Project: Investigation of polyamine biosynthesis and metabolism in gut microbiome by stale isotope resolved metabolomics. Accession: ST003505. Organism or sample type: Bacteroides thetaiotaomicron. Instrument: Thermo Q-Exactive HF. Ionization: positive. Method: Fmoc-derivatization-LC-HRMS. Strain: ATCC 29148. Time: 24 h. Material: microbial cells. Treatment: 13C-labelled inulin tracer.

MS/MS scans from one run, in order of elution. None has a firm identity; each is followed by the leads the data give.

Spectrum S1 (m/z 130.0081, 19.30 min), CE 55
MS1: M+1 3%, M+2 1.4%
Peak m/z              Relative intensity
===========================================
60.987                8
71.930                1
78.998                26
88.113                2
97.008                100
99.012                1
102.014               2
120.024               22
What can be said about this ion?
Reads as aluminium adduct ion (AlC3H5NO3+). Confidence 0.52.

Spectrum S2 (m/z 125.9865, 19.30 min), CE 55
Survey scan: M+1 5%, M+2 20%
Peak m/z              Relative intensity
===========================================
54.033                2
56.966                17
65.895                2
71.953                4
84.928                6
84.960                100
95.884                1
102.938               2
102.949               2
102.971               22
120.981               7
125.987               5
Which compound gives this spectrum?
Reads as calcium adduct ion (CaC3H4NO2+). Confidence 0.65.

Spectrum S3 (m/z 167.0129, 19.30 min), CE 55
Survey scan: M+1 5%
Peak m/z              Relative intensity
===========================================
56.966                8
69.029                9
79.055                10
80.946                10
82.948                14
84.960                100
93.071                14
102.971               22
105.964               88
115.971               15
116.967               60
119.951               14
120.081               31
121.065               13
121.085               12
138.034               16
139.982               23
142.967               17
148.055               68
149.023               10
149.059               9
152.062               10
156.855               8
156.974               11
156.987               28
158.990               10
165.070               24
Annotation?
Likely inorganic or metal-containing ion. Confidence 0.80.

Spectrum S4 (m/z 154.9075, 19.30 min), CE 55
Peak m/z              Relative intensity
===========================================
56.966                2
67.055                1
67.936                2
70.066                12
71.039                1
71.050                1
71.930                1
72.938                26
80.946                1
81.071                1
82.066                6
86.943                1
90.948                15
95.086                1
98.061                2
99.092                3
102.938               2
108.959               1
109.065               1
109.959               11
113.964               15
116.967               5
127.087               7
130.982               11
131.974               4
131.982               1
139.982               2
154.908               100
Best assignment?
Likely inorganic or metal-containing ion. A better scan would help confirm this. Confidence 0.78. The spectrum may be mixed.

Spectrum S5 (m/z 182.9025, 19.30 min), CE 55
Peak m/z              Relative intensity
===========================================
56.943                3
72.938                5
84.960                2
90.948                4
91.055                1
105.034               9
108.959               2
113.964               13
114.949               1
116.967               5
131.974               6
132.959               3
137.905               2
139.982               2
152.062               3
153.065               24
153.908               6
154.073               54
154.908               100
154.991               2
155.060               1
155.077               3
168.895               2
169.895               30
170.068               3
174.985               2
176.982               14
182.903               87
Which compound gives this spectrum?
Likely inorganic or metal-containing ion. Confidence 0.80. The spectrum may be mixed.

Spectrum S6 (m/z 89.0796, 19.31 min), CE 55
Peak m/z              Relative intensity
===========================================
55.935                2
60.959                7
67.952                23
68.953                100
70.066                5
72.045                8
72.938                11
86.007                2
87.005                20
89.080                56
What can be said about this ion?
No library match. Formula: undetermined. The spectrum may be mixed.

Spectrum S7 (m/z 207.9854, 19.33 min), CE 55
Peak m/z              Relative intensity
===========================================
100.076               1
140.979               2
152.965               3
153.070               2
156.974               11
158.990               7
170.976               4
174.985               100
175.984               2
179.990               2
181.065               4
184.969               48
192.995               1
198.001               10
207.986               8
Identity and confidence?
Likely inorganic or metal-containing ion. Confidence 0.80.

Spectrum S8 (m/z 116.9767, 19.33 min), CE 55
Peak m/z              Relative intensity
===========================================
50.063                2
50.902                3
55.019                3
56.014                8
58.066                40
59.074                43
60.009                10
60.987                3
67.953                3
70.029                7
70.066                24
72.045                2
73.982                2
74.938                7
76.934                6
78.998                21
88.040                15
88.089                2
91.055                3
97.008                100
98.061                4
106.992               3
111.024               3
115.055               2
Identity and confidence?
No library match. Formula: undetermined.

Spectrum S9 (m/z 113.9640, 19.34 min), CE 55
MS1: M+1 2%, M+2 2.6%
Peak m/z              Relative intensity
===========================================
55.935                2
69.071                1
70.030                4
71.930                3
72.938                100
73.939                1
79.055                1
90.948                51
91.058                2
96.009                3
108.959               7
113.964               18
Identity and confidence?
Reads as iron adduct ion (FeC2H4NO+). Confidence 0.97.

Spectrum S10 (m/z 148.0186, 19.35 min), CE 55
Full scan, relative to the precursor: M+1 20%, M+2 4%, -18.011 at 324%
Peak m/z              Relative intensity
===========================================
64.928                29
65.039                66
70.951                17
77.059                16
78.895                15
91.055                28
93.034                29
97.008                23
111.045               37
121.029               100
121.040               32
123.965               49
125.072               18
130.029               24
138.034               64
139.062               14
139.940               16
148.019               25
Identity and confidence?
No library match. Formula: undetermined.

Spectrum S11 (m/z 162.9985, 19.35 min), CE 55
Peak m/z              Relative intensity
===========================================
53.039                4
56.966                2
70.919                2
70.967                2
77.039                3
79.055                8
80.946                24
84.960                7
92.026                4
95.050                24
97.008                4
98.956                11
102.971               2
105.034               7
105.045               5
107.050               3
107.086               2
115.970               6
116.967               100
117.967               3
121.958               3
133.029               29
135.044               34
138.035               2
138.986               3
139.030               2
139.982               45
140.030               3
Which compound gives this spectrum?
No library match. Formula: undetermined. The spectrum may be mixed.

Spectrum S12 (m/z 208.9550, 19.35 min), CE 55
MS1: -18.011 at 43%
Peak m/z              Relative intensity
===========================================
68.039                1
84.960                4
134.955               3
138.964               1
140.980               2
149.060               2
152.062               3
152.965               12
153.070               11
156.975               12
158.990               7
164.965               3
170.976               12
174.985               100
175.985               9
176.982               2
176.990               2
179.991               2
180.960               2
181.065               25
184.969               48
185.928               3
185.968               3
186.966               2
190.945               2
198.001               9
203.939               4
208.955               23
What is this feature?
Likely inorganic or metal-containing ion. Confidence 0.80.

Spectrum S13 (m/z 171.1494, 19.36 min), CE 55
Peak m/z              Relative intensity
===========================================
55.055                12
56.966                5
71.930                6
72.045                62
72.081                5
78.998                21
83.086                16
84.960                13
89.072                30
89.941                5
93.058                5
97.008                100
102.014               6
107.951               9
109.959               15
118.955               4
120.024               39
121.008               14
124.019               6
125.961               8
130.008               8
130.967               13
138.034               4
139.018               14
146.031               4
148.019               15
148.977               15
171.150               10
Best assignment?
Likely formula C9H18N2O ([M+H]+, ion C9H19N2O+). Some main peaks are unassigned, so the spectrum may be mixed. The spectrum may be mixed.

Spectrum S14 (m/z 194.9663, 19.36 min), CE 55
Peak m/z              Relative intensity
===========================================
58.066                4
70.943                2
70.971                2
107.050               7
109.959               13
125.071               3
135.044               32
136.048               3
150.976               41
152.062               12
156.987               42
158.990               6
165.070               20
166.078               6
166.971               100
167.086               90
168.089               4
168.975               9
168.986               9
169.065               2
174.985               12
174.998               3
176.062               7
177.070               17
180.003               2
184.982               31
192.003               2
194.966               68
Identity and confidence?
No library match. Formula: undetermined. Mass differences fit CO to 166.971, CO2 to 150.976. The spectrum may be mixed.

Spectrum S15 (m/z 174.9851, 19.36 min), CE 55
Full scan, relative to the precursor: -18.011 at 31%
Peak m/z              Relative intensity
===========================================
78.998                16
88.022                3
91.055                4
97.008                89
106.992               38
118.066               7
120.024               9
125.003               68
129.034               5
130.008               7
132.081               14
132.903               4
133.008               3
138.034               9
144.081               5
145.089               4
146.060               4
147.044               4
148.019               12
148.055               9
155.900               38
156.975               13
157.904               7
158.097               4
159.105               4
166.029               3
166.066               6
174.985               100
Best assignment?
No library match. Formula: undetermined. Mass differences fit H2O to 156.975.
